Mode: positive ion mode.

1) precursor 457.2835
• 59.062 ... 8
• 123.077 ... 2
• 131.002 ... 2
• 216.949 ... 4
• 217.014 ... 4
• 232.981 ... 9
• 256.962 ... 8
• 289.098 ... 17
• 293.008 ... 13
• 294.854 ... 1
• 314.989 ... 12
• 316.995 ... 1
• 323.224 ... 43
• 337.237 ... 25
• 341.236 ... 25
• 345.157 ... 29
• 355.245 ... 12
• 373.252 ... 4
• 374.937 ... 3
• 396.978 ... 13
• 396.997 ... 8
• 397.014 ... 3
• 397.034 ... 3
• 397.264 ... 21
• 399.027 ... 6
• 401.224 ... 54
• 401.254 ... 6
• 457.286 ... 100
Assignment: Mass differences fit C4H8 to 401.224, C2H4O2 to 397.264. Observed at 3.8 min.

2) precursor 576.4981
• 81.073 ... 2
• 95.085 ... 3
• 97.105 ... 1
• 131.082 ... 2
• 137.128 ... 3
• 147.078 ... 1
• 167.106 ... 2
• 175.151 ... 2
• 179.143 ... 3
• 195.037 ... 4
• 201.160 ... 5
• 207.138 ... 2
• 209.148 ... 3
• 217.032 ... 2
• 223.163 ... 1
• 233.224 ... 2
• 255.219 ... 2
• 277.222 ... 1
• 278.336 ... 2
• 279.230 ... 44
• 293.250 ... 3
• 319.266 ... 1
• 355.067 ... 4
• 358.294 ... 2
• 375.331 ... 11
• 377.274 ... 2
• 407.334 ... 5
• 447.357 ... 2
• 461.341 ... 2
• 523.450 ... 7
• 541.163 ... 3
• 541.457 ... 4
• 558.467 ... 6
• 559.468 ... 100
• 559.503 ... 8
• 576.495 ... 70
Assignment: Ion formula C36H66NO4+; adduct and structure open. This scan alone may not settle the call. Observed at 3.9 min.

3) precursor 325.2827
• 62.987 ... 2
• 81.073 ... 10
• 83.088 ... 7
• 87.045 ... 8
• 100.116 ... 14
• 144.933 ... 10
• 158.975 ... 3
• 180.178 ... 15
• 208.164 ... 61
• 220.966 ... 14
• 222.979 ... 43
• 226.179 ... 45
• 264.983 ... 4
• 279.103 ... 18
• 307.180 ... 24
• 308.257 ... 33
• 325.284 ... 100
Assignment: Mass differences fit NH3 to 308.257. By mass alone: 87.045 C4H7O2+. Observed at 3.9 min.

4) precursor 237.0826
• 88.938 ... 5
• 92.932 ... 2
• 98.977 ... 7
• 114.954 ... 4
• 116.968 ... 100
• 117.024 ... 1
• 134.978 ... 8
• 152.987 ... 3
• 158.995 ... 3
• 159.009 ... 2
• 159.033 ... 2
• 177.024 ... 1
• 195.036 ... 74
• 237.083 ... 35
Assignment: Likely calcium adduct ion: CaC8H21O3S+. Observed at 4.4 min.

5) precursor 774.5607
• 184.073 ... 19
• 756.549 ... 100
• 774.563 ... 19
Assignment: Ion formula probably C42H81NO9P+. This scan alone may not settle the call. Observed at 4.1 min.

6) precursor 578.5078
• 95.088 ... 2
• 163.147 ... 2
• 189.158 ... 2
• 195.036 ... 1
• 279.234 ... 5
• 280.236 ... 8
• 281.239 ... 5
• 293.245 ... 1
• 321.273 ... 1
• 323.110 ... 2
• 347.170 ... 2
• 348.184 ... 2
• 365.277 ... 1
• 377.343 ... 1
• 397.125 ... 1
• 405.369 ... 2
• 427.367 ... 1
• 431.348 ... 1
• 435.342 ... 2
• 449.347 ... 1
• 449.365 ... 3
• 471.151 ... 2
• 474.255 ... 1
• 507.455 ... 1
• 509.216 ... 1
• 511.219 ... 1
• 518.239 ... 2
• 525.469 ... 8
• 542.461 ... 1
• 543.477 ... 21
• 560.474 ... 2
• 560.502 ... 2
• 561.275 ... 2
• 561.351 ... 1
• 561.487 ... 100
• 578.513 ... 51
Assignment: C36H68NO4+; most likely C36H64O4 as [M+NH4]+. No structure assigned. Class: Fatty Acyls. Observed at 4.3 min.
Possible structures for C36H64O4 [M+NH4]+ (probability): CCCCCCC1C=CC(CCCCCCCC(=O)O)C(C=CCCCCCCCC(=O)O)C1CCCCCC: 30%; CCCCCC=CCC1C(CCCCCC)C=CC(CCCCCCCC(=O)O)C1CCCCCCCC(=O)O: 13%; CCCCCC1C=CC(CCCCCCCCC(=O)O)C(C=CCCCCCCCCC(=O)O)C1CCCCC: 9%; not listed: 48%
Peaks: 279.234: C18H31O2+; 525.469: C36H61O2+ (loss of 2 H2O + NH3); 543.477: C36H63O3+ (loss of H2O + NH3); 561.487: C36H65O4+ (loss of NH3); 578.513: C36H68NO4+ (precursor)

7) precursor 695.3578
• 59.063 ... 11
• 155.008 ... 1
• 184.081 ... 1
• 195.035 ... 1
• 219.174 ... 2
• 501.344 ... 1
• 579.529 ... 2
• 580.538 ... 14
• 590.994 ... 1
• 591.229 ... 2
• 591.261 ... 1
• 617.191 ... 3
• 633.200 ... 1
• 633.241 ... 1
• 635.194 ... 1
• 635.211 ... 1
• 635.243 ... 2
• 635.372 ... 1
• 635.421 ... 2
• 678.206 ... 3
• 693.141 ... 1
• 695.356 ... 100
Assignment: Ion formula probably C35H57N2O8P2+. Another ion of the same compound would help confirm this. Observed at 4.3 min.

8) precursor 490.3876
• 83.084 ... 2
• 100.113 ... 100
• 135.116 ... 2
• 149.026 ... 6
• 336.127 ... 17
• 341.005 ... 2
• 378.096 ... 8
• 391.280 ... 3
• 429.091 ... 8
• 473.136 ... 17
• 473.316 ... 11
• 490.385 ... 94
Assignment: By mass alone: 100.113 C6H14N+. Candidate ion formulas, none certain: C30H52NO4+ (39% of fragment height). Observed at 4.2 min.

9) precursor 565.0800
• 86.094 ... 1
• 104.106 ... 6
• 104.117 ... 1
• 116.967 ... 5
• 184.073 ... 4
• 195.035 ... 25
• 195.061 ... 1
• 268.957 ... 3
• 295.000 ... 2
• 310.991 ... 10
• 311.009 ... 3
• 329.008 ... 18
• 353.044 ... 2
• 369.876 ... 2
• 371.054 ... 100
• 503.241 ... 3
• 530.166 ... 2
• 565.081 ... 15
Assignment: By mass alone: 104.106 C5H14NO+. Candidate ion formulas, none certain: C16H27N2O16P2+ (85% of fragment height). Observed at 3.8 min.

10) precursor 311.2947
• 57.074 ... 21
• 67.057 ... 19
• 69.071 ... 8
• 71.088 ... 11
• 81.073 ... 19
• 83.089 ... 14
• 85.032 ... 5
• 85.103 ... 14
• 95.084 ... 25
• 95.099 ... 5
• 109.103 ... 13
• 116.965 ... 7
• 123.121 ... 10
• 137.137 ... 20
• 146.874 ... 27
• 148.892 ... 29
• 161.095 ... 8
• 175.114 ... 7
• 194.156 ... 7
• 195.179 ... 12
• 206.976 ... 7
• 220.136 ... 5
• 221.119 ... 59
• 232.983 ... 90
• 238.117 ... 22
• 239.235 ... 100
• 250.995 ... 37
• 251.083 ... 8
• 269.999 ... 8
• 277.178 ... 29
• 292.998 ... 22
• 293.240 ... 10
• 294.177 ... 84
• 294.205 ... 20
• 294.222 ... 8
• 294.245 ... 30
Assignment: By mass alone: 109.103 C8H13+, 85.103 C6H13+, 69.071 C5H9+. Observed at 4.0 min.

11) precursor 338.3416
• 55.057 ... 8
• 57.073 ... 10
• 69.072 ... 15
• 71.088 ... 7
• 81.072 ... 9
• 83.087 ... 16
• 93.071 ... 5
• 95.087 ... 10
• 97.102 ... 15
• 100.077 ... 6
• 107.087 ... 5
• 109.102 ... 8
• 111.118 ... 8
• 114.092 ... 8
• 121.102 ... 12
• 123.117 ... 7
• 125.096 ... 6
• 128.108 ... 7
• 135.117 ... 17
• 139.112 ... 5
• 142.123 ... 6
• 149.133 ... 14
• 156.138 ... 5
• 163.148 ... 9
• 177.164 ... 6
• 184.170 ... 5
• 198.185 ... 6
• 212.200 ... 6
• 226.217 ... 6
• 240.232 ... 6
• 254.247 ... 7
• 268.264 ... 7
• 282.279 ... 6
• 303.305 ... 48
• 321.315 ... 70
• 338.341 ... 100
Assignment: A weak lead: FA 22:1 amide, C22H43NO, [M+H]+. Observed at 4.5 min.
Peaks: 93.071: C7H9+; 95.087: C7H11+; 97.102: C7H13+; 100.077: C5H10NO+; 107.087: C8H11+; 109.102: C8H13+; 111.118: C8H15+; 114.092: C6H12NO+; 121.102: C9H13+; 123.117: C9H15+; 125.096: C8H13O+; 128.108: C7H14NO+; 135.117: C10H15+; 139.112: C9H15O+ (loss of C13H29N); 142.123: C8H16NO+ (loss of C14H28); 149.133: C11H17+ (loss of C11H27NO); 156.138: C9H18NO+ (loss of C13H26); 163.148: C12H19+ (loss of C10H25NO); 177.164: C13H21+ (loss of C9H23NO); 184.170: C11H22NO+ (loss of C11H22); 198.185: C12H24NO+ (loss of C10H20); 212.200: C13H26NO+ (loss of C9H18); 226.217: C14H28NO+ (loss of C8H16); 240.232: C15H30NO+ (loss of C7H14); 254.247: C16H32NO+ (loss of C6H12); 268.264: C17H34NO+ (loss of C5H10); 282.279: C18H36NO+ (loss of C4H8); 303.305: C22H39+ (loss of H2O + NH3); 321.315: C22H41O+ (loss of NH3); 338.341: C22H44NO+ (precursor)

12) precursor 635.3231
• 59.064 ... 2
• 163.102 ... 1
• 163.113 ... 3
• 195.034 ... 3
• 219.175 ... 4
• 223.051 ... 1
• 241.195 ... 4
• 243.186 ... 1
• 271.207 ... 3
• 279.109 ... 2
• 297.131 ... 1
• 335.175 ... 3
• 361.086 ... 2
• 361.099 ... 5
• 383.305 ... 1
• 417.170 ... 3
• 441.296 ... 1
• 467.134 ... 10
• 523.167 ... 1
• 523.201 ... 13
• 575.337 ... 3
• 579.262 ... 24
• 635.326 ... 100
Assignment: Mass differences fit C4H8 to 579.262. By mass alone: 163.113 C11H15O+. Observed at 3.8 min.

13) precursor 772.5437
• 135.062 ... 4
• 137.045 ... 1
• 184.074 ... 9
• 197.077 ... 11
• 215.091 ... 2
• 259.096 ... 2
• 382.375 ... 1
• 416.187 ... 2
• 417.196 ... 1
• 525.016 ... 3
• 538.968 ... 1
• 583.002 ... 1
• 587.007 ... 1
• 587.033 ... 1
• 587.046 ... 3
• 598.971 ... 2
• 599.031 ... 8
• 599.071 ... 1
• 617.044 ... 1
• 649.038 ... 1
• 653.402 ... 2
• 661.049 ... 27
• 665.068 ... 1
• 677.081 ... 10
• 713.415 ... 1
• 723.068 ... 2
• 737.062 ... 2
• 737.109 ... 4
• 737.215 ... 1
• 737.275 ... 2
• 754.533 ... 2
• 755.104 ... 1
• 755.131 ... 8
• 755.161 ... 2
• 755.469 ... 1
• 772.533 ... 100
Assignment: Ion formula probably C42H79NO9P+. Observed at 4.5 min.

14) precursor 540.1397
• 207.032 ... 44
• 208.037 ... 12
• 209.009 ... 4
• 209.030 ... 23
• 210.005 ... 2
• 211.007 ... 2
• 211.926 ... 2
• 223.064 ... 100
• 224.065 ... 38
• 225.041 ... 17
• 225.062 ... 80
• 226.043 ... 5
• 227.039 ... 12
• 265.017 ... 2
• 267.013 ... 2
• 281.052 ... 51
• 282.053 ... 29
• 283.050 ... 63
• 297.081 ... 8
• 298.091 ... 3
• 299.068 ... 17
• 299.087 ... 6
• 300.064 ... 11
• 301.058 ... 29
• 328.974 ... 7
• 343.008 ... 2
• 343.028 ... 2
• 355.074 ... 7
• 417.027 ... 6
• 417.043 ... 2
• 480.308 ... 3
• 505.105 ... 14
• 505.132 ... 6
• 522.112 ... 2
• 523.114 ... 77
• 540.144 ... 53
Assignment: Mass differences fit NH3 to 523.114, H2O + NH3 to 505.105. Observed at 4.5 min.

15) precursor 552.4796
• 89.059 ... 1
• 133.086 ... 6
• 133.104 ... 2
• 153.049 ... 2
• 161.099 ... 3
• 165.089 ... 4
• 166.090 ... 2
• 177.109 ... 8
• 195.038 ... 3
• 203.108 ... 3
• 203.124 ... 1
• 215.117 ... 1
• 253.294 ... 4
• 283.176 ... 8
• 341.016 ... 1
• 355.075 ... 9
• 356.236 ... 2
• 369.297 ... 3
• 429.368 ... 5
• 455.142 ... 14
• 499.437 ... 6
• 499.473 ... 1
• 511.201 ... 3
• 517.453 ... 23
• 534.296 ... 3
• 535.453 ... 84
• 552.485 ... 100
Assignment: Ion formula C30H66NO7+; adduct and structure open. This scan alone may not settle the call. Observed at 4.5 min.

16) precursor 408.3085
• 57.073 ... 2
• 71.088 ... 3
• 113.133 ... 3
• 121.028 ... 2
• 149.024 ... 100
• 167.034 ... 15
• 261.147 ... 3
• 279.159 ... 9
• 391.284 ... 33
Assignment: C24H42NO4+; most likely C24H38O4 as [M+NH4]+. No structure assigned. Class: Benzene and substituted derivatives. Observed at 4.2 min.
Possible structures for C24H38O4 [M+NH4]+ (probability): Bis(2-ethylhexyl) terephthalate, CCCCC(CC)COC(=O)c1ccc(C(=O)OCC(CC)CCCC)cc1: 30%; bis(2-ethylhexyl) benzene-1,3-dicarboxylate, CCCCC(CC)COC(=O)c1cccc(C(=O)OCC(CC)CCCC)c1: 9%; dioctyl benzene-1,4-dicarboxylate, CCCCCCCCOC(=O)c1ccc(C(=O)OCCCCCCCC)cc1: 6%; bis(6-methylheptyl) benzene-1,3-dicarboxylate, CC(C)CCCCCOC(=O)c1cccc(C(=O)OCCCCCC(C)C)c1: 4%; dioctyl benzene-1,3-dicarboxylate, CCCCCCCCOC(=O)c1cccc(C(=O)OCCCCCCCC)c1: 4%; not listed: 47%
Peaks: 149.024: C8H5O3+; 167.034: C8H7O4+; 279.159: C16H23O4+ (loss of C8H19N); 391.284: C24H39O4+ (loss of NH3)

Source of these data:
Run type: pooled QC
Method: positive ion mode
Data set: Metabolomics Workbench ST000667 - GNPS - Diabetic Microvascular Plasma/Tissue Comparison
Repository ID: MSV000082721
